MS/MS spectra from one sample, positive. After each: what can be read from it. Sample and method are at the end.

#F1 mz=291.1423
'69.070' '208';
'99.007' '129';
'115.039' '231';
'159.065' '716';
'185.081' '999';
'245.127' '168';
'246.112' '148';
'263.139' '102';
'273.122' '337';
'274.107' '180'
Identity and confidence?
Small ions: 159.065 C7H11O4+, 115.039 C5H7O3+, 99.007 C4H3O3+, 69.070 C5H9+. No formula scored well. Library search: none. tR 4.4 min.

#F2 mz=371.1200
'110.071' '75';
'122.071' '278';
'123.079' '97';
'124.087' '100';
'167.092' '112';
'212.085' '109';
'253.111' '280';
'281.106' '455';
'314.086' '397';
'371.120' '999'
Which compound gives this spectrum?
Small ions: 124.087 C6H10N3+, 122.071 C6H8N3+, 110.071 C5H8N3+. Commonly read as 110.071 (histidine immonium), though other structures fit. No formula scored well. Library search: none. tR 2.3 min.

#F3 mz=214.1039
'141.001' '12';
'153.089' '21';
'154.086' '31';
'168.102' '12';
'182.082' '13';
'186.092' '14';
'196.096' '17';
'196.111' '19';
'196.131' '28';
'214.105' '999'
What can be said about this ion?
No formula scored well. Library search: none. tR 4.4 min.

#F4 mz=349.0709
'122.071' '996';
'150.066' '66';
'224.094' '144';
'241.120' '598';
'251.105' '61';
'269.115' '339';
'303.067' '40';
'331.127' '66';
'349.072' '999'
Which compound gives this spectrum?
Mass differences fit SO3 to 269.115. Small ions: 122.071 C6H8N3+. Formula candidates: C12H18ClN4O4S+ (score 0.08, explains 80%). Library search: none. tR 2.1 min.

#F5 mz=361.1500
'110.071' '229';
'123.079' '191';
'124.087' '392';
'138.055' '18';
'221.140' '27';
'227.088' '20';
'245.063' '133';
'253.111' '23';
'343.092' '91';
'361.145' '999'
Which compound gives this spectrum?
Small ions: 124.087 C6H10N3+, 110.071 C5H8N3+. Commonly read as 110.071 (histidine immonium), though other structures fit. No formula scored well. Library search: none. tR 4.1 min.

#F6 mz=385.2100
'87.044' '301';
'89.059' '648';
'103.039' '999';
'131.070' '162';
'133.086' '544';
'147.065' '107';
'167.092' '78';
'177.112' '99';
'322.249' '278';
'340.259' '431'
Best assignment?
Small ions: 133.086 C6H13O3+, 131.070 C6H11O3+, 103.039 C4H7O3+, 89.059 C4H9O2+, 87.044 C4H7O2+. Commonly read as 133.086 (polyethylene glycol unit), 89.059 (polyethylene glycol unit), though other structures fit. No formula scored well. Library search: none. tR 4.3 min.

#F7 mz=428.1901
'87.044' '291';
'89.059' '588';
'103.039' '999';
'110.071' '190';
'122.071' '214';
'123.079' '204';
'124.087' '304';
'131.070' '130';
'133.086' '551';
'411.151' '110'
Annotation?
Small ions: 133.086 C6H13O3+, 131.070 C6H11O3+, 124.087 C6H10N3+, 122.071 C6H8N3+, 110.071 C5H8N3+, 103.039 C4H7O3+, 89.059 C4H9O2+, 87.044 C4H7O2+. Commonly read as 133.086 (polyethylene glycol unit), 110.071 (histidine immonium), 89.059 (polyethylene glycol unit), though other structures fit. Formula candidates: C21H26N5O5+ (score 0.39, explains 89%). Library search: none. tR 5.0 min.

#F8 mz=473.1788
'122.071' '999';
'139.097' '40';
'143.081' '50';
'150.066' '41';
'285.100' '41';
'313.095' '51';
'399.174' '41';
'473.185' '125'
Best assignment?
Small ions: 143.081 C6H11N2O2+, 122.071 C6H8N3+. Formula candidates: C18H29N6O7S+ (score 0.24, explains 100%). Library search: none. tR 1.0 min.

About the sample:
Source given for the study: environmental samples
Mass spectrometer: LTQ Orbitrap Elite
Sample metadata: material: bulk seawater dissolved organic matter; extract: solid phase extraction, PPL 200 mg
Project: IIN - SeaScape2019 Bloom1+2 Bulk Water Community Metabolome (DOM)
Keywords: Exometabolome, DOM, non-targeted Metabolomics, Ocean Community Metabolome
